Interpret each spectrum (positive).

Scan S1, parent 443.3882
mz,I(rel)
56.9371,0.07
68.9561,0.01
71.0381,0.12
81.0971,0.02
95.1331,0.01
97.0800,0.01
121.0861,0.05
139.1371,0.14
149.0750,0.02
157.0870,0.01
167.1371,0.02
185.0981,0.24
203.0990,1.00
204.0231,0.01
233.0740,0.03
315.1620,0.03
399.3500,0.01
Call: Best ion formula, uncertain: C30H51O2+. This scan alone may not settle the call. Much of the strong signal is not assigned to this ion. Retention time: 1176 s.

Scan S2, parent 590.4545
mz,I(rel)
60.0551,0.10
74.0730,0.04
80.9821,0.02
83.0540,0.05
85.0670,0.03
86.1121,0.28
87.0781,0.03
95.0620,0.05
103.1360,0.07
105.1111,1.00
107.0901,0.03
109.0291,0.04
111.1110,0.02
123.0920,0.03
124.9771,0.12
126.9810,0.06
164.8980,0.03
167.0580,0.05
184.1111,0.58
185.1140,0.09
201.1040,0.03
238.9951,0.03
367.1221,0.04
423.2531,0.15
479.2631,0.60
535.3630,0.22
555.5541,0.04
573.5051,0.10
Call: Best ion formula, uncertain: C32H65NO6P+. This scan alone may not settle the call. Much of the strong signal is not assigned to this ion. Retention time: 1177 s.

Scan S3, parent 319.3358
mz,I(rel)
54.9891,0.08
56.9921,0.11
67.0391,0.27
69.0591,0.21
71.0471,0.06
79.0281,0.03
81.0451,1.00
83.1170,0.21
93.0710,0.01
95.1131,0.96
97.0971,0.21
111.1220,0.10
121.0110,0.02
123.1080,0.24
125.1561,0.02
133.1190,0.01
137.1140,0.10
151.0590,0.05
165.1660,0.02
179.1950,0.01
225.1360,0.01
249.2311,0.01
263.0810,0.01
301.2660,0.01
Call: Composition C23H43+; not identified further. This scan alone may not settle the call. Much of the strong signal is not assigned to this ion. Retention time: 1177 s.

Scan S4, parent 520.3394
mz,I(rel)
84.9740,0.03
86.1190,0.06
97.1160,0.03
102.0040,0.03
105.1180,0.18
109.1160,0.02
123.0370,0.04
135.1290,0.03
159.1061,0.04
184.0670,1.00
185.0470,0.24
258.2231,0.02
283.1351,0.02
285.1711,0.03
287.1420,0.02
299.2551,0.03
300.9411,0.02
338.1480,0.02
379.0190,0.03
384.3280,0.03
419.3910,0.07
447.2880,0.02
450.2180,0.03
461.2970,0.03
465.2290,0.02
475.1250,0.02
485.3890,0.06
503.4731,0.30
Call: Best ion formula, uncertain: C26H51NO7P+. Much of the strong signal is not assigned to this ion. Retention time: 1177 s.

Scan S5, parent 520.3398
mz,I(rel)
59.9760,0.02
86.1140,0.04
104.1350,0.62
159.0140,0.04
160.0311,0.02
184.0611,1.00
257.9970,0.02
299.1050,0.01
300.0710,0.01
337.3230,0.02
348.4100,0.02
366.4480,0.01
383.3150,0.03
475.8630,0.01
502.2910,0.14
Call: Best ion formula, uncertain: C26H51NO7P+. This scan alone may not settle the call. Retention time: 1175 s.

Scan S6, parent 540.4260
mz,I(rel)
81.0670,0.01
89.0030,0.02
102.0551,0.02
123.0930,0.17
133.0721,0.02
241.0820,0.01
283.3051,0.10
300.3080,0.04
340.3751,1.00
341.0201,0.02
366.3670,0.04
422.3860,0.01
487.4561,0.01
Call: Composition C31H58NO6+; not identified further. This scan alone may not settle the call. Retention time: 1177 s.

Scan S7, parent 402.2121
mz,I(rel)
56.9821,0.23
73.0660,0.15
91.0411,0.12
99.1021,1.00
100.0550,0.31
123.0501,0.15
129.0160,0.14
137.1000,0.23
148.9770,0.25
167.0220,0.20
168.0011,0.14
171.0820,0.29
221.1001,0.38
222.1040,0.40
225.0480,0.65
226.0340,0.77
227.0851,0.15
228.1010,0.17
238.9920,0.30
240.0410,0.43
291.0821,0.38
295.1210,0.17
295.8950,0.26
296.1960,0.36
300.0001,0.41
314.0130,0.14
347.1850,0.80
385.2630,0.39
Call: Reads as siloxane background ion. This scan alone may not settle the call. Retention time: 1175 s.

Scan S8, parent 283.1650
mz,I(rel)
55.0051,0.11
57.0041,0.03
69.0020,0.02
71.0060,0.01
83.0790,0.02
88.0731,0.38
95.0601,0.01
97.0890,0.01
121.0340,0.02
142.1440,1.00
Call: Best ion formula, uncertain: C14H23N2O4+. This scan alone may not settle the call. Much of the strong signal is not assigned to this ion. Retention time: 1175 s.

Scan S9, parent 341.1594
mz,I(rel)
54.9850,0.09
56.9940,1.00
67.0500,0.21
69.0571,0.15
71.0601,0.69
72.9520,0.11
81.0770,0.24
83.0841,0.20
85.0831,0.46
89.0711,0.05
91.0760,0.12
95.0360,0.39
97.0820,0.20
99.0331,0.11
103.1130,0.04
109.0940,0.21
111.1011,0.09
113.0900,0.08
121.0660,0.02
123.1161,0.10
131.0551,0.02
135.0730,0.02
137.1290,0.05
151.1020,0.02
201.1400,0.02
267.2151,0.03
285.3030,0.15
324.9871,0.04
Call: No formula scored well. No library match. Retention time: 1175 s.

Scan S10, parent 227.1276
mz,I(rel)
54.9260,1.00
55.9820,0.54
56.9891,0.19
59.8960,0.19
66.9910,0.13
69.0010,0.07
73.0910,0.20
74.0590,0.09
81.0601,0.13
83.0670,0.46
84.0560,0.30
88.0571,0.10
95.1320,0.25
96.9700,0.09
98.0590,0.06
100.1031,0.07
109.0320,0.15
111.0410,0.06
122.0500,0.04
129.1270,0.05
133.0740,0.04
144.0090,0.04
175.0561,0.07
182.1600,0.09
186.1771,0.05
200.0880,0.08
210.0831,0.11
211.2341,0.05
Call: Composition C12H19O4+; not identified further. This scan alone may not settle the call. Much of the strong signal is not assigned to this ion. Retention time: 1176 s.

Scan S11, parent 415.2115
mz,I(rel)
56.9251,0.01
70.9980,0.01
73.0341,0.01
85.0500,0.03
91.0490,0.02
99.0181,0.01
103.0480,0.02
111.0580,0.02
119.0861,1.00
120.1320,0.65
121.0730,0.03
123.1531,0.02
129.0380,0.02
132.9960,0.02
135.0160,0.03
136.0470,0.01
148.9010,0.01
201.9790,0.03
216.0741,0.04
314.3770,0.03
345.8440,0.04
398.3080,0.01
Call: Best ion formula, uncertain: C24H31O6+. Retention time: 1175 s.

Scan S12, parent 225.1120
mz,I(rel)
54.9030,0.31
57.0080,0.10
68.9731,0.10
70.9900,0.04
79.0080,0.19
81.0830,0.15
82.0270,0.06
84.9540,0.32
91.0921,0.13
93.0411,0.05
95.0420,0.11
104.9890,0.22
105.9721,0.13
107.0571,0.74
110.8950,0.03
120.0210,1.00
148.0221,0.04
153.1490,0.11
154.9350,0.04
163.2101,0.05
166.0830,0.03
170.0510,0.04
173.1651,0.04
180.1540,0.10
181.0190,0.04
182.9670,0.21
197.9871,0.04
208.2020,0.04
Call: Composition C12H17O4+; not identified further. This scan alone may not settle the call. Much of the strong signal is not assigned to this ion. Retention time: 1175 s.

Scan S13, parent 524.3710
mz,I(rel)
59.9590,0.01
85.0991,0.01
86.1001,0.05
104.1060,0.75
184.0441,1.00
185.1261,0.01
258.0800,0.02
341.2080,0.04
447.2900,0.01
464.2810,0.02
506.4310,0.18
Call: Composition C26H55NO7P+; not identified further. This scan alone may not settle the call. Retention time: 1177 s.

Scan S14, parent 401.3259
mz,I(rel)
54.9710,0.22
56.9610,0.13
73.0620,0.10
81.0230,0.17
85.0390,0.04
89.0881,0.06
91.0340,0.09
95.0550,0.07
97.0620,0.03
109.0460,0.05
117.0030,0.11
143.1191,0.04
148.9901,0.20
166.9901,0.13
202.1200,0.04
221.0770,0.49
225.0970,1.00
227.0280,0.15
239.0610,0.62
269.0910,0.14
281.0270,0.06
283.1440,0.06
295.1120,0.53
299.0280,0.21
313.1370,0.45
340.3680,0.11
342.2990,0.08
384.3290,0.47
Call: Composition C23H45O5+; not identified further. This scan alone may not settle the call. Much of the strong signal is not assigned to this ion. Retention time: 1175 s.

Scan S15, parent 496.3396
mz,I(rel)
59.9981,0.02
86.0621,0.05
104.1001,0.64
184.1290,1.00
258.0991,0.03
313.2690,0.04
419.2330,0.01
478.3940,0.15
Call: Best ion formula, uncertain: C24H51NO7P+. This scan alone may not settle the call. Much of the strong signal is not assigned to this ion. Retention time: 1175 s.

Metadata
Organism or sample type: Homo sapiens
Instrument: Orbitrap Eclipse
Material: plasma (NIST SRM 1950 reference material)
Method: MS/MS in quadrupole linear ion trap
Dataset: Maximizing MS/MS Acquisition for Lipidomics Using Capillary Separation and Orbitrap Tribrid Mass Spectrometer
